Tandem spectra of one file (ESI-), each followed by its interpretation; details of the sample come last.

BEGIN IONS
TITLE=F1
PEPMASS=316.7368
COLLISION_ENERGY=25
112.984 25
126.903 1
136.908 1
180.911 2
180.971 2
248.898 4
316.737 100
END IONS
Likely inorganic or metal-containing ion. Eluted at 1259 s.

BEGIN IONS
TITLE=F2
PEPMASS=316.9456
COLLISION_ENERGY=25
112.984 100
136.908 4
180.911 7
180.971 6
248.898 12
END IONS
Likely inorganic or metal-containing ion. Eluted at 1258 s.

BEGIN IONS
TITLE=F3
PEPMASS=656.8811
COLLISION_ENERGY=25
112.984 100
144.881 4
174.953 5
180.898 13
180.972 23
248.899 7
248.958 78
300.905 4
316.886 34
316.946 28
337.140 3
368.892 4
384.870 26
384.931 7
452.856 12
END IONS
Likely inorganic or metal-containing ion. Eluted at 1257 s.

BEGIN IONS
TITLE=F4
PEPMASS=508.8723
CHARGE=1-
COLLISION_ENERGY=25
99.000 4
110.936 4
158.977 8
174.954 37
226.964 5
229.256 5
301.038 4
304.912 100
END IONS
Likely inorganic or metal-containing ion. Eluted at 1258 s.

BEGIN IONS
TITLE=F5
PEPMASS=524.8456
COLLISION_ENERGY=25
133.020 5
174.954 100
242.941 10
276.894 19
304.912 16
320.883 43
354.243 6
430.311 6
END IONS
Likely inorganic or metal-containing ion. Eluted at 1258 s.

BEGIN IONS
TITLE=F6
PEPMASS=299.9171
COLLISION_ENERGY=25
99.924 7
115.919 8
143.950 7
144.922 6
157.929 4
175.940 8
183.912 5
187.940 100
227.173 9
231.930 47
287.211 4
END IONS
Likely inorganic or metal-containing ion. Eluted at 1257 s.

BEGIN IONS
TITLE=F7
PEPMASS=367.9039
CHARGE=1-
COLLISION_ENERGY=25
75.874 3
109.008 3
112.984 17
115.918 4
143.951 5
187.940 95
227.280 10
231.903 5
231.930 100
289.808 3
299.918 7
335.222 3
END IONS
Likely inorganic or metal-containing ion. Eluted at 1258 s.

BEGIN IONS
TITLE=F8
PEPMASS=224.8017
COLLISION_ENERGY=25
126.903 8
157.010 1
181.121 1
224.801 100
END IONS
Likely inorganic or metal-containing ion. This scan alone may not settle the call. Eluted at 1257 s.

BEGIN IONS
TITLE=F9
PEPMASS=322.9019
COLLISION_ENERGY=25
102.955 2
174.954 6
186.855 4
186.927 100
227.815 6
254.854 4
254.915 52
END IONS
Likely inorganic or metal-containing ion. Eluted at 1259 s.

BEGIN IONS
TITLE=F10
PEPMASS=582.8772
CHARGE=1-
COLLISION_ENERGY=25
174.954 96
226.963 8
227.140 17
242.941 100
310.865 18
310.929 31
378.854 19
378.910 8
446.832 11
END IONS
Likely inorganic or metal-containing ion. Eluted at 1257 s.

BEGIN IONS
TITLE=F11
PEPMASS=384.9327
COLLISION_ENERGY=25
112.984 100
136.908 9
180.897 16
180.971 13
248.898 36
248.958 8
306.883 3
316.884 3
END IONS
Likely inorganic or metal-containing ion. Eluted at 1259 s.

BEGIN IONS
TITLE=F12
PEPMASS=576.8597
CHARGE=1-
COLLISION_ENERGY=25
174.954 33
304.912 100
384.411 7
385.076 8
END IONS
Likely inorganic or metal-containing ion. Eluted at 1259 s.

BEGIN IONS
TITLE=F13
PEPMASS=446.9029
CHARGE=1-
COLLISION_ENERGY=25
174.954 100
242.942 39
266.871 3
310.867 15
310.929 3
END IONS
Likely inorganic or metal-containing ion. Eluted at 1258 s.

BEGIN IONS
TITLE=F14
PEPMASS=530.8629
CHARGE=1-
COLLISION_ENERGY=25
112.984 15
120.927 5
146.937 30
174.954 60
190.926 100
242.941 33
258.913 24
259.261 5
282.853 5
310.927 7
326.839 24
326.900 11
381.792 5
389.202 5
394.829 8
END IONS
Likely inorganic or metal-containing ion. Eluted at 1257 s.

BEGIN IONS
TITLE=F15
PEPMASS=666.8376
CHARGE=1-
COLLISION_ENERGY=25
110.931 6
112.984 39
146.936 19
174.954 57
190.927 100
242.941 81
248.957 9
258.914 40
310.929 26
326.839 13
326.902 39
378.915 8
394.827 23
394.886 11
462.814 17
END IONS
Likely inorganic or metal-containing ion. Eluted at 1257 s.

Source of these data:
Species: Mus musculus
Acquired on: Thermo Q Exactive Plus Orbitrap
Preparation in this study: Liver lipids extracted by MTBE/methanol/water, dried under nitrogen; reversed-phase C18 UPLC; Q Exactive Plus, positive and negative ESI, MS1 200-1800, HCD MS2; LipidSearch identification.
Sample metadata: genotype: wild type; material: liver; treatment: high-fat diet; time: 16 weeks; method: negative mode, reversed phase C18
Dataset: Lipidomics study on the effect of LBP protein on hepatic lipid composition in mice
